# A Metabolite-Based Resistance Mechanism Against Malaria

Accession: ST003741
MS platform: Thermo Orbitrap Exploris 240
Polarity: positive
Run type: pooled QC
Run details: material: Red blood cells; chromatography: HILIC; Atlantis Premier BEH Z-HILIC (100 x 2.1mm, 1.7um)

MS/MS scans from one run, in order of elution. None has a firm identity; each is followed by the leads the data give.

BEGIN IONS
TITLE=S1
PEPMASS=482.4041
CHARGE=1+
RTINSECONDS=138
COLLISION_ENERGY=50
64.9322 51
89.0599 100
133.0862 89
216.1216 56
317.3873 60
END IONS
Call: Ion C25H56NO7+, likely [M+NH4]+ of C25H52O7; structure open. Class: Organooxygen compounds. This scan alone may not settle the call.
Chance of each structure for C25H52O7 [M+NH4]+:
- CCCCCCCCCCCCCOCCOCCOCCOCCOCCOCCO 0.46
- CC(C)CCCCCCCCCCOCCOCCOCCOCCOCCOCCO 0.03
- other 0.51

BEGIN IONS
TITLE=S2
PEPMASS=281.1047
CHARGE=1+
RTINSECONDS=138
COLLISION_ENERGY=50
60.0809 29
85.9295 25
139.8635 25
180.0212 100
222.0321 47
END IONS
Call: [M]+ of C14H18ClN2O2; probably 4-[(3-chlorophenyl)carbamoyloxy]but-2-ynyl-trimethylazanium, C[N+](C)(C)CC#CCOC(=O)Nc1cccc(Cl)c1 or a near isomer. This scan alone may not settle the call.
Chance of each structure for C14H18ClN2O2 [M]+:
- 4-[(3-chlorophenyl)carbamoyloxy]but-2-ynyl-trimethylazanium, C[N+](C)(C)CC#CCOC(=O)Nc1cccc(Cl)c1 0.34
- other 0.66
Assigned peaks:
- m/z 60.0809 C3H10N+
- m/z 180.0212 C9H7ClNO+
- m/z 222.0321 C11H9ClNO2+ (loss of C3H9N)

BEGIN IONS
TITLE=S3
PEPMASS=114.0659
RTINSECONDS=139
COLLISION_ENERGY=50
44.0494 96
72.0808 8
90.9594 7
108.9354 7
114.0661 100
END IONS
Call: Ion C4H8N3O+, likely [M+H]+ of C4H7N3O; structure open.
Chance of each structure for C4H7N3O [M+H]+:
- Creatinine, CN1CC(=O)NC1=N 0.34
- other 0.66
Assigned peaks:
- m/z 44.0494 C2H6N+ (loss of C2H2N2O)
- m/z 114.0661 C4H8N3O+ precursor

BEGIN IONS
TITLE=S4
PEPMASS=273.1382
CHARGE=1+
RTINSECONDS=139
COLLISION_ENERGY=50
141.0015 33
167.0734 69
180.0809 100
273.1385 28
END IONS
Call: Ion formula C19H17N2+; adduct and structure open. This scan alone may not settle the call.
Chance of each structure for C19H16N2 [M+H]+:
- N,N'-diphenylbenzenecarboximidamide, c1ccc(N=C(Nc2ccccc2)c2ccccc2)cc1 0.22
- N-(benzhydrylideneamino)aniline, c1ccc(NN=C(c2ccccc2)c2ccccc2)cc1 0.05
- other 0.73
Assigned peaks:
- m/z 167.0734 C12H9N+•
- m/z 180.0809 C13H10N+ (loss of C6H7N)
- m/z 273.1385 C19H17N2+ precursor

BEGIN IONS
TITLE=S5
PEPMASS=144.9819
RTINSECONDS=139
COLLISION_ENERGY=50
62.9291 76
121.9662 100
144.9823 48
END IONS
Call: Likely inorganic or metal-containing ion.

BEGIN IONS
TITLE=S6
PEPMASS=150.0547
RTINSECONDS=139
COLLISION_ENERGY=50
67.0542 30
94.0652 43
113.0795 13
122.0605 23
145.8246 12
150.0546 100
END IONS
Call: Ion C8H8NO2+, likely [M+H]+ of C8H7NO2; structure open.
Chance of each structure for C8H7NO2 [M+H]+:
- 4-methylfuro[2,3-b]pyridin-3-one, Cc1ccnc2c1C(=O)CO2 0.07
- 4H-3,1-benzoxazin-6-ol, Oc1ccc2c(c1)COC=N2 0.03
- other 0.90
Assigned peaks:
- m/z 67.0542 C5H7+ (loss of C3HNO2)
- m/z 94.0652 C6H8N+ (loss of C2O2)
- m/z 122.0605 C7H8NO+ (loss of CO)
- m/z 150.0546 C8H8NO2+ precursor

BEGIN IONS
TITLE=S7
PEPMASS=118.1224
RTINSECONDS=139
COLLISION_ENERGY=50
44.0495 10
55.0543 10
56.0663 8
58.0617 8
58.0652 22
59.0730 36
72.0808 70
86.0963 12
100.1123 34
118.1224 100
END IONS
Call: Tentatively N,N-Diethylethanolamine, CCN(CC)CCO or a related isomer (C6H15NO, [M+H]+). Class: Organonitrogen compounds. The spectrum may be mixed.
Chance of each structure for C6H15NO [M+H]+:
- N,N-Diethylethanolamine, CCN(CC)CCO 0.39
- other 0.61
Assigned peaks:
- m/z 44.0495 C2H6N+ (loss of C4H10O)
- m/z 55.0543 C4H7+ (loss of C2H9NO)
- m/z 58.0652 C3H8N+ (loss of C3H8O)
- m/z 72.0808 C4H10N+ (loss of C2H6O)
- m/z 86.0963 C5H12N+ (loss of CH4O)
- m/z 100.1123 C6H14N+ (loss of H2O)
- m/z 118.1224 C6H16NO+ precursor

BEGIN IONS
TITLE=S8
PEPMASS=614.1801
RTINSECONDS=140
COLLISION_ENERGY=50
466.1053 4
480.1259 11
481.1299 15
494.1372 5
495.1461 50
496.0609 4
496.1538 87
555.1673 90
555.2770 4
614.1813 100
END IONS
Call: Formula: undetermined. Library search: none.

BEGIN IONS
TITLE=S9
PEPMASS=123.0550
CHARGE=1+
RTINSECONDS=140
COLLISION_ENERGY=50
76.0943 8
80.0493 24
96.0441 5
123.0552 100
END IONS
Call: [M+H]+ of C6H6N2O; best candidate, uncertain: Nicotinamide, NC(=O)c1cccnc1.
Chance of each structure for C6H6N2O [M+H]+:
- Nicotinamide, NC(=O)c1cccnc1 0.51
- Isonicotinamide, NC(=O)c1ccncc1 0.12
- other 0.37
Assigned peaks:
- m/z 80.0493 C5H6N+ (loss of HNCO)
- m/z 96.0441 C5H6NO+ (loss of HCN)
- m/z 123.0552 C6H7N2O+ precursor

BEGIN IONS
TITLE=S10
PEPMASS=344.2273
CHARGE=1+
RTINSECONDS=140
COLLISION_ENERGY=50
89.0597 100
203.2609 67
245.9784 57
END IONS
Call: [M+NH4]+ of C14H30O8; best candidate, uncertain: heptaethylene glycol, OCCOCCOCCOCCOCCOCCOCCO.

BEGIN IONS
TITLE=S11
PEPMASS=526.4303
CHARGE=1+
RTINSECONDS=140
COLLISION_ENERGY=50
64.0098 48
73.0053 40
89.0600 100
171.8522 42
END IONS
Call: Best ion formula, uncertain: C27H60NO8+. This scan alone may not settle the call. Much of the strong signal is not assigned to this ion.

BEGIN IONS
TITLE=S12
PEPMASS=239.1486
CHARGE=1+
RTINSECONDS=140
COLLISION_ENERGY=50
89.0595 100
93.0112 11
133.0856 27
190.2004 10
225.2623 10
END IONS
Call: [M+H]+ of C10H22O6; best candidate, uncertain: pentaethylene glycol, OCCOCCOCCOCCOCCO.
Chance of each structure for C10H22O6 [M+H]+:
- pentaethylene glycol, OCCOCCOCCOCCOCCO 0.52
- other 0.48
Assigned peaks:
- m/z 89.0595 C4H9O2+
- m/z 133.0856 C6H13O3+

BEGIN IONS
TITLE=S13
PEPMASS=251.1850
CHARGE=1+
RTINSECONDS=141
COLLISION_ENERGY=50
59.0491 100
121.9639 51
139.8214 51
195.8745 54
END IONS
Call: Best ion formula, uncertain: C12H27O5+. Much of the strong signal is not assigned to this ion.

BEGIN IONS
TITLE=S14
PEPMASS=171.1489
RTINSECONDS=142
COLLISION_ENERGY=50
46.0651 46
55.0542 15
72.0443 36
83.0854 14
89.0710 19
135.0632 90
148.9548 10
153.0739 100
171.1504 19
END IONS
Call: Ion formula C9H19N2O+; adduct and structure open. Much of the strong signal is not assigned to this ion. The spectrum may be mixed.

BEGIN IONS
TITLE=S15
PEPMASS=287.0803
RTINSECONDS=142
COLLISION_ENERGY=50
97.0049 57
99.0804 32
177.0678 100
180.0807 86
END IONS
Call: [M+H]+ of C9H20O6P2; best candidate, uncertain: CCC1(COP(C)(=O)OC)COP(C)(=O)OC1. This scan alone may not settle the call.
Chance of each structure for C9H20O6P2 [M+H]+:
- CCC1(COP(C)(=O)OC)COP(C)(=O)OC1 0.66
- other 0.34
Assigned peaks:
- m/z 97.0049 CH6O3P+
- m/z 99.0804 C6H11O+
- m/z 177.0678 C7H14O3P+

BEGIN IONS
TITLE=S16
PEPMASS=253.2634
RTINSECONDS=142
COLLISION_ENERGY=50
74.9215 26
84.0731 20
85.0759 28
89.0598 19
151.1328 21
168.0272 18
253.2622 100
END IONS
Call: Best ion formula, uncertain: C16H33N2+. This scan alone may not settle the call.
